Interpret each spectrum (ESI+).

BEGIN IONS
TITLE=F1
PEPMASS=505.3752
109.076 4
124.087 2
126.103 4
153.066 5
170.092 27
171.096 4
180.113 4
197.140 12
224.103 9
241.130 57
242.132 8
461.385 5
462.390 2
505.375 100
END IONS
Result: [M+H]+ of C28H48N4O4; a weak lead is CCCCCCCCC=CCCCCCCCC(=O)NCCC(=O)NC(Cc1cncn1C)C(=O)O or something close to it. Observed at 408 s.
Candidates for C28H48N4O4 [M+H]+, with the chance of each: 0.68 CCCCCCCCC=CCCCCCCCC(=O)NCCC(=O)NC(Cc1cncn1C)C(=O)O; 0.32 something else
Peaks: 109.076: C6H9N2+; 124.087: C6H10N3+; 126.103: C6H12N3+; 153.066: C7H9N2O2+; 170.092: C7H12N3O2+; 180.113: C9H14N3O+; 197.140: C9H17N4O+; 224.103: C10H14N3O3+; 241.130: C10H17N4O3+; 461.385: C27H49N4O2+ loss of CO2; 505.375: C28H49N4O4+ precursor

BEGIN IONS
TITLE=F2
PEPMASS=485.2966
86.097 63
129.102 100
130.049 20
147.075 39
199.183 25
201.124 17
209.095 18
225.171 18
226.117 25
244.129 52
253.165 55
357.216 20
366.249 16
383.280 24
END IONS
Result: By mass alone: 86.097 C5H12N+. Observed at 266 s.

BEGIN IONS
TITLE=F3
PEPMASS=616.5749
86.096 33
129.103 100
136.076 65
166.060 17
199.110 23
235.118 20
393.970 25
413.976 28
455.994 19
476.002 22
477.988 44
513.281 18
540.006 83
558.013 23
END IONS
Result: By mass alone: 136.076 C8H10NO+, 129.103 C6H13N2O+, 86.096 C5H12N+. Observed at 309 s.

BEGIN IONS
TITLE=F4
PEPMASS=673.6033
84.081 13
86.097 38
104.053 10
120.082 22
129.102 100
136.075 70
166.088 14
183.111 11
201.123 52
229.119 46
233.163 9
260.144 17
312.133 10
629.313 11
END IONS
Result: By mass alone: 120.082 C8H10N+, 86.097 C5H12N+, 84.081 C5H10N+. Observed at 315 s.

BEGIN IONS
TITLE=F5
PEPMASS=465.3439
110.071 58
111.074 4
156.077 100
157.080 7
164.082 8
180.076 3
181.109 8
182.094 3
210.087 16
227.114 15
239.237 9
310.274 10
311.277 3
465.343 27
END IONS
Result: [M+H]+ of C25H44N4O4; a weak lead is CCCCCCCCCCCCCCCC(=O)NCCC(=O)NC(Cc1cnc[nH]1)C(=O)O or something close to it. Observed at 397 s.
Candidates for C25H44N4O4 [M+H]+, with the chance of each: 0.68 CCCCCCCCCCCCCCCC(=O)NCCC(=O)NC(Cc1cnc[nH]1)C(=O)O; 0.32 something else
Peaks: 110.071: C5H8N3+; 156.077: C6H10N3O2+; 164.082: C8H10N3O+; 181.109: C8H13N4O+; 210.087: C9H12N3O3+; 227.114: C9H15N4O3+; 239.237: C16H31O+; 310.274: C19H36NO2+; 465.343: C25H45N4O4+ precursor

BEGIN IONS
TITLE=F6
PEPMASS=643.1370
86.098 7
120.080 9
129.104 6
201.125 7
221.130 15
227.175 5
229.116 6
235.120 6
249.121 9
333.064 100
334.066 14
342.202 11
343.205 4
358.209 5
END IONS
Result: Best ion formula, uncertain: C24H28N8NaO8S2+. This scan alone may not settle the call. Observed at 260 s.
Peaks: 120.080: C8H10N+; 201.125: C12H18NaO+

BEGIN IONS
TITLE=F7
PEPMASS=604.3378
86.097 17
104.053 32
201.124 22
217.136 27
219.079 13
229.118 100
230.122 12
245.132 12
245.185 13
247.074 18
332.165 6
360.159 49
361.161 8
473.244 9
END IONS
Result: Ion C27H50N5O8S+, likely [M+H]+ of C27H49N5O8S; structure open. Observed at 264 s.
Peaks: 86.097: C5H12N+; 104.053: C4H10NS+; 201.124: C9H17N2O3+; 217.136: C10H21N2OS+; 229.118: C10H17N2O4+; 247.074: C9H15N2O4S+; 360.159: C15H26N3O5S+; 473.244: C21H37N4O6S+

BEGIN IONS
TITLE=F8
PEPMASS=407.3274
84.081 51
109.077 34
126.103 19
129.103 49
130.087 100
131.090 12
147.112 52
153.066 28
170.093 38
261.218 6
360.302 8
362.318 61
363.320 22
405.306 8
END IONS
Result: Probably FA 18:3 amide of lysine, C24H42N2O3, as [M+H]+. Observed at 379 s.
Peaks: 84.081: C5H10N+; 109.077: C6H9N2+; 129.103: C6H13N2O+; 130.087: C6H12NO2+; 153.066: C7H9N2O2+; 261.218: C13H29N2O3+

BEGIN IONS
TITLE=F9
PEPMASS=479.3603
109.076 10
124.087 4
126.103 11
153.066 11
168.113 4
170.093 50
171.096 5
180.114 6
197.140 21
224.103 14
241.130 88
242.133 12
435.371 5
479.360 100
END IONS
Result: [M+H]+ of C26H46N4O4; probably CCCCCCCCCCCCCCCC(=O)NCCC(=O)NC(Cc1cncn1C)C(=O)O or a near isomer. Observed at 400 s.
Candidates for C26H46N4O4 [M+H]+, with the chance of each: 0.77 CCCCCCCCCCCCCCCC(=O)NCCC(=O)NC(Cc1cncn1C)C(=O)O; 0.23 something else
Peaks: 109.076: C6H9N2+; 124.087: C6H10N3+; 126.103: C6H12N3+; 153.066: C7H9N2O2+; 168.113: C8H14N3O+; 170.093: C7H12N3O2+; 180.114: C9H14N3O+; 197.140: C9H17N4O+; 224.103: C10H14N3O3+; 241.130: C10H17N4O3+; 435.371: C25H47N4O2+ loss of CO2; 479.360: C26H47N4O4+ precursor

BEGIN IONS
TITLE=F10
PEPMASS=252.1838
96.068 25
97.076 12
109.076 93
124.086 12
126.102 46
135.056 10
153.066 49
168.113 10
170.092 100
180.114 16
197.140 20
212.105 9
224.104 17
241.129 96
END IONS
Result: By mass alone: 109.076 C6H9N2+, 97.076 C5H9N2+. Observed at 390 s.

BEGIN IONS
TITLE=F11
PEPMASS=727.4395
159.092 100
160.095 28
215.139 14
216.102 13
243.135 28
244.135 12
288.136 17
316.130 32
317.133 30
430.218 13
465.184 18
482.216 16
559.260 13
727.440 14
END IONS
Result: By mass alone: 159.092 C10H11N2+. Observed at 267 s.

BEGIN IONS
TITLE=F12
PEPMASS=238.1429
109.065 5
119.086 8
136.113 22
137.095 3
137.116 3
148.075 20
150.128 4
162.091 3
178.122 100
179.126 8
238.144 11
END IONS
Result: Ion C13H20NO3+, likely [M+H]+ of C13H19NO3; structure open. Observed at 326 s.
Peaks: 109.065: C7H9O+; 119.086: C9H11+; 136.113: C9H14N+; 148.075: C9H10NO+ loss of C4H10O2; 150.128: C10H16N+ loss of C3H4O3; 178.122: C11H16NO+ loss of C2H4O2; 238.144: C13H20NO3+ precursor

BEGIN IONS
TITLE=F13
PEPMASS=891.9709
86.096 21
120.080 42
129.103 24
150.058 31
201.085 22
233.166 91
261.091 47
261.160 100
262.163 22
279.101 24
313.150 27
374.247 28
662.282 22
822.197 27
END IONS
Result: By mass alone: 129.103 C6H13N2O+, 120.080 C8H10N+, 86.096 C5H12N+. Observed at 300 s.

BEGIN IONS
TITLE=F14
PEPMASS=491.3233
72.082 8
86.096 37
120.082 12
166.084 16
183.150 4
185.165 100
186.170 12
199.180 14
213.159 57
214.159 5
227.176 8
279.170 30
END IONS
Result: [M+H]+ of C26H42N4O5; a weak lead is CC(C)CC(N)C(=O)NC(CC(C)C)C(=O)NC(C(=O)NC(Cc1ccccc1)C(=O)O)C(C)C or something close to it. Likely class: Polypeptides. Observed at 265 s.
Peaks: 72.082: C4H10N+; 86.096: C5H12N+; 185.165: C10H21N2O+; 199.180: C11H23N2O+; 213.159: C11H21N2O2+; 214.159: C15H20N+; 227.176: C12H23N2O2+; 279.170: C15H23N2O3+

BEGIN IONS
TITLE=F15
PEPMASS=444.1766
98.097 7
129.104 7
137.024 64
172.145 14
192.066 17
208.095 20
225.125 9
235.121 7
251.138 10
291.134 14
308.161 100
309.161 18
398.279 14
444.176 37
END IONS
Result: Likely Photobactin, CC1OC(c2cccc(O)c2O)=NC1C(=O)NCCCCNC(=O)c1cccc(O)c1O (C22H25N3O7, [M+H]+). Likely class: Benzene and substituted derivatives. Observed at 305 s.
Candidates for C22H25N3O7 [M+H]+, with the chance of each: 0.74 Photobactin, CC1OC(c2cccc(O)c2O)=NC1C(=O)NCCCCNC(=O)c1cccc(O)c1O; 0.26 something else
Peaks: 98.097: C6H12N+; 137.024: C7H5O3+; 172.145: C8H18N3O+; 192.066: C10H10NO3+; 225.125: C11H17N2O3+; 291.134: C15H19N2O4+; 308.161: C15H22N3O4+; 444.176: C22H26N3O7+ precursor

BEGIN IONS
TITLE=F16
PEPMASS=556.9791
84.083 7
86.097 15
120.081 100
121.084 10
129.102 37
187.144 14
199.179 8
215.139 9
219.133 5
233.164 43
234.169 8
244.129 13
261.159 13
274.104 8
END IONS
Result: By mass alone: 120.081 C8H10N+, 86.097 C5H12N+. Observed at 260 s.

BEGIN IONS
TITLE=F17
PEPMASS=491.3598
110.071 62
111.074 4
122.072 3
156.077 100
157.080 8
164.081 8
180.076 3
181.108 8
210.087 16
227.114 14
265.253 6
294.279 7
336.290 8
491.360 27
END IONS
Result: Tentatively the lipid FA 18:1 amide of carnosine (C27H46N4O4, [M+H]+). Observed at 408 s.
Peaks: 110.071: C5H8N3+; 156.077: C6H10N3O2+; 164.081: C8H10N3O+; 181.108: C8H13N4O+; 210.087: C9H12N3O3+; 227.114: C9H15N4O3+; 265.253: C18H33O+; 294.279: C19H36NO+; 336.290: C21H38NO2+; 491.360: C27H47N4O4+ precursor

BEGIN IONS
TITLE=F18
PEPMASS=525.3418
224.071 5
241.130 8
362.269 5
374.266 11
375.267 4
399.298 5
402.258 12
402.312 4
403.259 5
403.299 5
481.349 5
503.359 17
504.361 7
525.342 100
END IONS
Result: Ion C28H46N4NaO4+, likely [M+Na]+ of C28H46N4O4; structure open. Another ion of the same compound would help confirm this. Observed at 389 s.
Peaks: 224.071: C14H10NO2+; 525.342: C28H46N4NaO4+ precursor

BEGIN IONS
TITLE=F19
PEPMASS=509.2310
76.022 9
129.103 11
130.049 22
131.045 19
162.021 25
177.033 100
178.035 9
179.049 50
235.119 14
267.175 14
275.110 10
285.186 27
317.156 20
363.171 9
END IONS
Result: By mass alone: 130.049 C5H8NO3+, 129.103 C6H13N2O+. Observed at 290 s.

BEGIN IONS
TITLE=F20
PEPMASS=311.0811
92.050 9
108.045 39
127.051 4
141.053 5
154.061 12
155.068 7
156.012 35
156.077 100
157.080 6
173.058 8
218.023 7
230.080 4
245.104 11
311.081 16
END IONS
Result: Likely Sulfadimethoxine, COc1cc(NS(=O)(=O)c2ccc(N)cc2)nc(OC)n1 (C12H14N4O4S, [M+H]+). Observed at 259 s.
Candidates for C12H14N4O4S [M+H]+, with the chance of each: 0.79 Sulfadimethoxine, COc1cc(NS(=O)(=O)c2ccc(N)cc2)nc(OC)n1; 0.09 sulphamoprine, COc1cc(OC)nc(NS(=O)(=O)c2ccc(N)cc2)n1; 0.05 Sulfadoxine, COc1ncnc(NS(=O)(=O)c2ccc(N)cc2)c1OC; 0.07 something else
Peaks: 92.050: C6H6N+; 108.045: C6H6NO+; 127.051: C5H7N2O2+; 154.061: C6H8N3O2+; 156.012: C6H6NO2S+; 156.077: C6H10N3O2+; 218.023: C6H8N3O4S+ loss of C6H7N; 245.104: C12H13N4O2+ loss of H2O2S; 311.081: C12H15N4O4S+ precursor

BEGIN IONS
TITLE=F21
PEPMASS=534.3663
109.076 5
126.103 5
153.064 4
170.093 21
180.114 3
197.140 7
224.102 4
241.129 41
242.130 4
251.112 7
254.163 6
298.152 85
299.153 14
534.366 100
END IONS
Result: Formula candidates: C28H48N5O5+, score 0.26. By mass alone: 126.103 C6H12N3+, 109.076 C6H9N2+. Observed at 373 s.

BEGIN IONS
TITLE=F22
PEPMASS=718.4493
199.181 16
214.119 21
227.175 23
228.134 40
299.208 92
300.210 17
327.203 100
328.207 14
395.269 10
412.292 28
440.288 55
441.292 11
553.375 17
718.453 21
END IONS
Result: Ion C36H60N7O8+, likely [M+H]+ of C36H59N7O8; structure open. Likely class: Polypeptides. Observed at 283 s.
Peaks: 199.181: C11H23N2O+; 214.119: C9H16N3O3+; 228.134: C10H18N3O3+; 299.208: C14H27N4O3+; 395.269: C25H35N2O2+; 440.288: C21H38N5O5+; 718.453: C36H60N7O8+ precursor

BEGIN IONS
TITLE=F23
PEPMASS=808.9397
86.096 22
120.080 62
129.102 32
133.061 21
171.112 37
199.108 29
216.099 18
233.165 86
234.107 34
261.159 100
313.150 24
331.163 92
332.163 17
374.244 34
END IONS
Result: By mass alone: 120.080 C8H10N+, 86.096 C5H12N+. Observed at 295 s.

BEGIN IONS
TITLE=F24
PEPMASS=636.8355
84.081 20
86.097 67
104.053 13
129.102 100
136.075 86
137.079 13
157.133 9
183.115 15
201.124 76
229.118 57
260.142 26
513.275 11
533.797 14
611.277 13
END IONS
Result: By mass alone: 86.097 C5H12N+, 84.081 C5H10N+. Observed at 304 s.

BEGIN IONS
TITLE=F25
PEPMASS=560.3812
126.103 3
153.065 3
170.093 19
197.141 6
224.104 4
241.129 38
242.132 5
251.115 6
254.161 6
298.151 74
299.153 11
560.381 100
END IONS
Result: Best ion formula, uncertain: C30H50N5O5+. This scan alone may not settle the call. Observed at 386 s.
Peaks: 126.103: C6H12N3+; 170.093: C7H12N3O2+; 197.141: C9H17N4O+; 241.129: C10H17N4O3+; 251.115: C11H15N4O3+; 254.161: C11H20N5O2+; 298.151: C12H20N5O4+; 560.381: C30H50N5O5+ precursor

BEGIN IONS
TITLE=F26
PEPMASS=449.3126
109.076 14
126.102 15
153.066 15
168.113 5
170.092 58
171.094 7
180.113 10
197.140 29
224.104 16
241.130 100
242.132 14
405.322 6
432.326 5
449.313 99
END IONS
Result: Formula candidates: C24H41N4O4+, score 0.44. By mass alone: 170.092 C7H12N3O2+, 168.113 C8H14N3O+, 109.076 C6H9N2+. Observed at 343 s.

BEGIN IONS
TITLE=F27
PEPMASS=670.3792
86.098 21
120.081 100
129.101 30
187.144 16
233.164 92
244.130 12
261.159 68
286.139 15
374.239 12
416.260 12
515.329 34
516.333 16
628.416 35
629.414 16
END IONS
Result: By mass alone: 120.081 C8H10N+. Observed at 301 s.

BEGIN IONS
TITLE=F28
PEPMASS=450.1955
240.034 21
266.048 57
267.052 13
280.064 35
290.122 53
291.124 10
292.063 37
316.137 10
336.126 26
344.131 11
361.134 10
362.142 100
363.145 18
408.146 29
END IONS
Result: Best ion formula, uncertain: C23H32NO6S+. Observed at 353 s.
Peaks: 266.048: C12H12NO4S+; 280.064: C13H14NO4S+; 290.122: C16H20NO2S+; 292.063: C14H14NO4S+; 316.137: C18H22NO2S+; 336.126: C17H22NO4S+; 344.131: C19H22NO3S+; 361.134: C19H23NO4S+•; 362.142: C19H24NO4S+ loss of C4H8O2; 408.146: C20H26NO6S+ loss of C3H6

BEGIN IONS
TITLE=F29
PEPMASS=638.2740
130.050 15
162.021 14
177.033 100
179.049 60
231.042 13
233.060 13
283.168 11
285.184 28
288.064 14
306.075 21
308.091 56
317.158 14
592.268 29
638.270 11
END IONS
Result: Precursor loses CH2O2 to 592.268. By mass alone: 130.050 C5H8NO3+. Observed at 296 s.

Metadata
Source given for the study: food metagenome
Instrument: maXis
Study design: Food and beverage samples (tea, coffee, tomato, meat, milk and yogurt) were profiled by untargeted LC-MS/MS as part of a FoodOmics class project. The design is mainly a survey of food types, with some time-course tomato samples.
Run details: material: turkey; extract: ethanol; method: C18 reversed-phase UHPLC, maXis Impact, positive mode
Project: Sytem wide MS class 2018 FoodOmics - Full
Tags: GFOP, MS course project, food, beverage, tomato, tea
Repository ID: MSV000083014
